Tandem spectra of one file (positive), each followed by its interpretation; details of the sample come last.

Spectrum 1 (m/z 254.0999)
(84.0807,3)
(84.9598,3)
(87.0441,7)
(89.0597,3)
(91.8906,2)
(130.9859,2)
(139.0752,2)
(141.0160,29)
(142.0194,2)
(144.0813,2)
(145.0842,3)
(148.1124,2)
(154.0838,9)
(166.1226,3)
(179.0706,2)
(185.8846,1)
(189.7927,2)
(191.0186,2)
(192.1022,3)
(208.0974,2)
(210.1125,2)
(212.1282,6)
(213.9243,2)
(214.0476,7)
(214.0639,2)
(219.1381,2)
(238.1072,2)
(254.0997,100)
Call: Best ion formula, uncertain: C10H17NNaO5+. Estimated probability 0.55. Eluted at 149 s.
Assigned peaks: 254.0997: precursor; 179.0706: C10H11O3+ loss of H6NNaO2; 154.0838: C6H13NNaO2+ loss of C4H4O3; 141.0160: C4H6NaO4+ loss of C6H11NO; 139.0752: C8H11O2+ loss of C2H6NNaO3; 89.0597: C4H9O2+ loss of C6H8NNaO3; 87.0441: C4H7O2+ loss of C6H10NNaO3; 84.0807: C5H10N+ loss of C5H7NaO5

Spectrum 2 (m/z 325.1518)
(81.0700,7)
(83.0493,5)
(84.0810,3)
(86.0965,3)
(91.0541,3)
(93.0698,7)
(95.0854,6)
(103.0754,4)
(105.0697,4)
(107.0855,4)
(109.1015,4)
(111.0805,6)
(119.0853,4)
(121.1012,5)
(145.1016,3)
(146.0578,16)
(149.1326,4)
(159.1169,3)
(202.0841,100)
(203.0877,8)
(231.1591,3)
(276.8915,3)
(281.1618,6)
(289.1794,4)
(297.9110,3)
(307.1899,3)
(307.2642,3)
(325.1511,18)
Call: Best ion formula, uncertain: C17H22N2NaO3+. This ion alone may not settle the call. Estimated probability 0.67. Eluted at 197 s.
Assigned peaks: 325.1511: precursor; 281.1618: C16H22N2NaO+ loss of CO2; 202.0841: C10H13NNaO2+ loss of C7H9NO; 149.1326: C11H17+ loss of C6H5N2NaO3; 146.0578: C7H9NNaO+ loss of C10H13NO2; 121.1012: C9H13+; 111.0805: C7H11O+; 107.0855: C8H11+; 95.0854: C7H11+; 93.0698: C7H9+; 83.0493: C5H7O+; 81.0700: C6H9+

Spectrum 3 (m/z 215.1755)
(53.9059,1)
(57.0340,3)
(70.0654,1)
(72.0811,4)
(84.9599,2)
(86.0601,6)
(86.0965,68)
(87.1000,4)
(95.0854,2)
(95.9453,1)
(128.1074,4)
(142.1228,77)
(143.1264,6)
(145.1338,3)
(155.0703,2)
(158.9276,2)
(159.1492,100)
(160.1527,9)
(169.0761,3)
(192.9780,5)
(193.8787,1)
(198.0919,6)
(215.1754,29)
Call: Likely N-[5-(propanoylamino)pentyl]propanamide, CCC(=O)NCCCCCNC(=O)CC (C11H22N2O2, [M+H]+). Likely class: Carboxylic acids and derivatives. Estimated probability 0.74. Eluted at 132 s.
Assigned peaks: 215.1754: precursor; 159.1492: C8H19N2O+ (*NCCCCCNC(=O)CC); 142.1228: C8H16NO+ (*CCCCCNC(=O)CC); 86.0965: C5H12N+ loss of C6H11NO2; 86.0601: C4H8NO+ (*CNC(=O)CC); 72.0811: C4H10N+ loss of C7H13NO2
Structure candidates for C11H22N2O2 [M+H]+, most likely first: N-[5-(propanoylamino)pentyl]propanamide, CCC(=O)NCCCCCNC(=O)CC (0.74); none of these (0.26)

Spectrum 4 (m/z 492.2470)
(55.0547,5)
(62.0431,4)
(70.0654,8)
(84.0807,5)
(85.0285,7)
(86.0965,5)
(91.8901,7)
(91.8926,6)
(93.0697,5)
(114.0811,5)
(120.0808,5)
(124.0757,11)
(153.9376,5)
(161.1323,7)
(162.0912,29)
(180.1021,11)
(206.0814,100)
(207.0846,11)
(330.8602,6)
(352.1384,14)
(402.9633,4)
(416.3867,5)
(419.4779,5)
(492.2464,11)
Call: Low-mass fragments fit 161.1323 C12H17+, 124.0757 C7H10NO+, 85.0285 C4H5O2+, 70.0654 C4H8N+. Eluted at 184 s.

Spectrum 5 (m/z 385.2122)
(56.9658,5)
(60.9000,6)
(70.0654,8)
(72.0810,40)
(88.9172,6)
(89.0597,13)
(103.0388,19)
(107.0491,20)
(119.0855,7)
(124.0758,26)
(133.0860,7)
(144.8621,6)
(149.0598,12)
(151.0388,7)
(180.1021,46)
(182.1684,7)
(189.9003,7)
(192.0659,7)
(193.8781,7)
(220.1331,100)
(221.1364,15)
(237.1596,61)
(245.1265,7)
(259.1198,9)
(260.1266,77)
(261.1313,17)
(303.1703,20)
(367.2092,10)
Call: Low-mass fragments fit 133.0860 C6H13O3+, 124.0758 C7H10NO+, 119.0855 C9H11+, 107.0491 C7H7O+, 103.0388 C4H7O3+, 89.0597 C4H9O2+, 72.0810 C4H10N+, 70.0654 C4H8N+. Eluted at 183 s.

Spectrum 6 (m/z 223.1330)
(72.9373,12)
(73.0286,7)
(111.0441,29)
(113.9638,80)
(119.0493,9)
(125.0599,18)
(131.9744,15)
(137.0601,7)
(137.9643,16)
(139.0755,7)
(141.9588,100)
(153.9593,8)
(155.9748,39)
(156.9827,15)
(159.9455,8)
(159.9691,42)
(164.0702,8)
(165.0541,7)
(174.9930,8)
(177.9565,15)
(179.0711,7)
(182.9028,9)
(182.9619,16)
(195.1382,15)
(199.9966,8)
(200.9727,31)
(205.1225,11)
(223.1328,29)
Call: Ion formula C13H19O3+; adduct and structure open. This ion alone may not settle the call. Some main peaks are unassigned, so the spectrum may be mixed. Eluted at 189 s.

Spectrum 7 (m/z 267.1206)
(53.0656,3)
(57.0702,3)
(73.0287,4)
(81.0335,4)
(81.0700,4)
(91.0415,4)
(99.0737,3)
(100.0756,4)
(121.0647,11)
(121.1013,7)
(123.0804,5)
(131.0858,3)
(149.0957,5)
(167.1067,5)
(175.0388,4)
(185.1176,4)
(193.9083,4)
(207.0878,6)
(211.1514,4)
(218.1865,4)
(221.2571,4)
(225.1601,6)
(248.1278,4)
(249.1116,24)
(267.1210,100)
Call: Best ion formula, uncertain: C12H20NaO5+. This ion alone may not settle the call. Eluted at 157 s.

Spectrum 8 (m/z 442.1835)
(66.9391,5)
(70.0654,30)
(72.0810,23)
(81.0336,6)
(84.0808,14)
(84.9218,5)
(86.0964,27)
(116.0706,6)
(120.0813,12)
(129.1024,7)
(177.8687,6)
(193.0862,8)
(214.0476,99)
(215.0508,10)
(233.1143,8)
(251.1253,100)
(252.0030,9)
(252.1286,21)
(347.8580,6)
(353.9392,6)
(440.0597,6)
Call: Low-mass fragments fit 129.1024 C6H13N2O+, 120.0813 C8H10N+, 116.0706 C5H10NO2+, 86.0964 C5H12N+, 84.0808 C5H10N+, 81.0336 C5H5O+, 72.0810 C4H10N+, 70.0654 C4H8N+. Eluted at 148 s.

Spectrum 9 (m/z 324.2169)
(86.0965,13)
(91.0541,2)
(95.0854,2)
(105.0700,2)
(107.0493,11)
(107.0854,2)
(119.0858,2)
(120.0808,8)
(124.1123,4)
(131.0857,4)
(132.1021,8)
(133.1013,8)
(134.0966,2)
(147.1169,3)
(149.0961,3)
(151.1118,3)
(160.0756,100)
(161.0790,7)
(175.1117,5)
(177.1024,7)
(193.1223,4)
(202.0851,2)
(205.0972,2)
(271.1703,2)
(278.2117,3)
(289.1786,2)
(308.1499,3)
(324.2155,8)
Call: [M+H]+ of C18H29NO4; probably JA-L-Ile, CCC=CCC1C(=O)CCC1CC(=O)NC(C(=O)O)C(C)CC or a near isomer. Likely class: Carboxylic acids and derivatives. Estimated probability 0.83. Eluted at 185 s.
Assigned peaks: 324.2155: precursor; 175.1117: C12H15O+ loss of C6H15NO3; 160.0756: C10H10NO+ loss of C8H20O3; 133.1013: C10H13+ loss of C8H17NO4; 132.1021: C6H14NO2+ loss of C12H16O2; 131.0857: C10H11+ loss of C8H19NO4; 124.1123: C8H14N+; 120.0808: C8H10N+; 107.0493: C7H7O+; 86.0965: C5H12N+
Structure candidates for C18H29NO4 [M+H]+, most likely first: JA-L-Ile, CCC=CCC1C(=O)CCC1CC(=O)NC(C(=O)O)C(C)CC (0.42); CCC=CCC1C(=O)CCC1CC(=O)NC(CC(C)C)C(=O)O (0.19); none of these (0.39)

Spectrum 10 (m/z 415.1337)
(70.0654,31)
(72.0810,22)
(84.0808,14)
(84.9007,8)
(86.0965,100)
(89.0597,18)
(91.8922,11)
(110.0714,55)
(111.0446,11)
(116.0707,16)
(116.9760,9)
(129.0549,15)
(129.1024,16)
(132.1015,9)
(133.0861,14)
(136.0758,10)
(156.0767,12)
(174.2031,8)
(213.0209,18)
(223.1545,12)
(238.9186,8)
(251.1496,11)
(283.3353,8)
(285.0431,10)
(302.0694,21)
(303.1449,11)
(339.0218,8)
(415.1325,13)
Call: Low-mass fragments fit 156.0767 C6H10N3O2+, 136.0758 C8H10NO+, 133.0861 C6H13O3+, 132.1015 C6H14NO2+, 129.1024 C6H13N2O+, 129.0549 C6H9O3+, 116.0707 C5H10NO2+, 111.0446 C6H7O2+, 110.0714 C5H8N3+, 89.0597 C4H9O2+, 86.0965 C5H12N+, 84.0808 C5H10N+, 72.0810 C4H10N+, 70.0654 C4H8N+. Eluted at 143 s.

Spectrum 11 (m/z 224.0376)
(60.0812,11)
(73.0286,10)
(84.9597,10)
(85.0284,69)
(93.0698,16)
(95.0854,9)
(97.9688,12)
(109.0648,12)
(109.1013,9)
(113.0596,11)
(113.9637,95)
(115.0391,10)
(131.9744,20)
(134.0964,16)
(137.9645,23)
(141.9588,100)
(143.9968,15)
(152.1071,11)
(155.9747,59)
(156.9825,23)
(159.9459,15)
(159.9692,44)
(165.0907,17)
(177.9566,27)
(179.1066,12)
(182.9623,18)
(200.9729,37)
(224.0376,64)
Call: Best ion formula, uncertain: C10H10NO3S+. Estimated probability 0.66. Eluted at 173 s.
Assigned peaks: 224.0376: precursor; 156.9825: C5H3NO3S+•; 141.9588: C4NO3S+ loss of C6H10; 131.9744: C3H2NO3S+ loss of C7H8; 115.0391: C5H7O3+ loss of C5H3NS; 113.9637: C3NO2S+ loss of C7H10O; 109.0648: C7H9O+ loss of C3HNO2S; 97.9688: C3NOS+ loss of C7H10O2; 93.0698: C7H9+ loss of C3HNO3S; 85.0284: C4H5O2+ loss of C6H5NOS; 73.0286: C3H5O2+ loss of C7H5NOS

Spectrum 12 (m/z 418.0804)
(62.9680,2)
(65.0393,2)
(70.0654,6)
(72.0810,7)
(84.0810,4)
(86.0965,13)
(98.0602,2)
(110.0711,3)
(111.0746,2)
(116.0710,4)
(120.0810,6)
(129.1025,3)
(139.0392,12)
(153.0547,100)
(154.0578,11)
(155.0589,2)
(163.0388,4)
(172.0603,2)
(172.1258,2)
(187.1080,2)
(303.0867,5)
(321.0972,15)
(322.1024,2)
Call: Low-mass fragments fit 153.0547 C8H9O3+, 139.0392 C7H7O3+, 120.0810 C8H10N+, 86.0965 C5H12N+, 72.0810 C4H10N+, 70.0654 C4H8N+. Eluted at 144 s.

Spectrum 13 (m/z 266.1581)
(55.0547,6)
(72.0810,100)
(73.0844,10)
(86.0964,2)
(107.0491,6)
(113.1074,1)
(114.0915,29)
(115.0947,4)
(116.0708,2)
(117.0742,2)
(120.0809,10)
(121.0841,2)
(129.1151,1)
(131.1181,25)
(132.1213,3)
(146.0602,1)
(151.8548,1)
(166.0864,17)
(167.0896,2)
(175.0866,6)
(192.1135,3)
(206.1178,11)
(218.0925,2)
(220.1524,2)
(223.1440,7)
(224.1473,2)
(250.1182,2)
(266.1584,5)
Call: Likely Feruloylputrescine, COc1cc(C=CC(=O)NCCCCN)ccc1O (C14H20N2O3, [M+H]+). Likely class: Cinnamic acids and derivatives. The selected precursor is its M+1 isotope peak. Estimated probability 0.81. Eluted at 125 s.

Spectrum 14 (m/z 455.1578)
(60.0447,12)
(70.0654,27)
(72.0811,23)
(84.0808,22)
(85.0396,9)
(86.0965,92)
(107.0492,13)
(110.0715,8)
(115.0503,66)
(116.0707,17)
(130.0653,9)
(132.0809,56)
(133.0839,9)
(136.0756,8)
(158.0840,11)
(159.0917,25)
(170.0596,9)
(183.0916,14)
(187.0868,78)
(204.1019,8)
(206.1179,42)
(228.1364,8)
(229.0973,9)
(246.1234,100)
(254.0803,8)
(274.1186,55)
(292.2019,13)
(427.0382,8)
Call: Ion C22H28KN2O6+, likely [M+K]+ of C22H28N2O6; structure open. Likely class: Phenols. This ion alone may not settle the call. Estimated probability 0.89. Eluted at 161 s.
Assigned peaks: 229.0973: C13H13N2O2+; 206.1179: C12H16NO2+; 204.1019: C12H14NO2+; 187.0868: C11H11N2O+; 183.0916: C12H11N2+; 170.0596: C11H8NO+; 159.0917: C10H11N2+; 158.0840: C10H10N2+•; 136.0756: C8H10NO+; 132.0809: C9H10N+; 130.0653: C9H8N+; 116.0707: C5H10NO2+; 115.0503: C4H7N2O2+; 107.0492: C7H7O+; 86.0965: C5H12N+; 85.0396: C3H5N2O+; 84.0808: C5H10N+; 72.0811: C4H10N+; 70.0654: C4H8N+; 60.0447: C2H6NO+

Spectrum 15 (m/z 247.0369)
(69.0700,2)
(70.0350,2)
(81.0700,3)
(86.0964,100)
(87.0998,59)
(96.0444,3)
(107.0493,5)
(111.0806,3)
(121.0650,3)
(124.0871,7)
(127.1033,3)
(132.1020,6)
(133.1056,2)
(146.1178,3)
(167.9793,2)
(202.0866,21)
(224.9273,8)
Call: Low-mass fragments fit 107.0493 C7H7O+. Eluted at 137 s.

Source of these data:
Species: Homo sapiens
Mass spectrometer: Q Exactive
Study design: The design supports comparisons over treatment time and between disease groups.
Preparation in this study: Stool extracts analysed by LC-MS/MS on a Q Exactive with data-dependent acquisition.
Clinical group: ulcerative colitis
Time: week 15
Material: feces
Study: Untargeted Metabolomics Samples UCSD
Tags: untargeted metabolomics, LCMS
Repository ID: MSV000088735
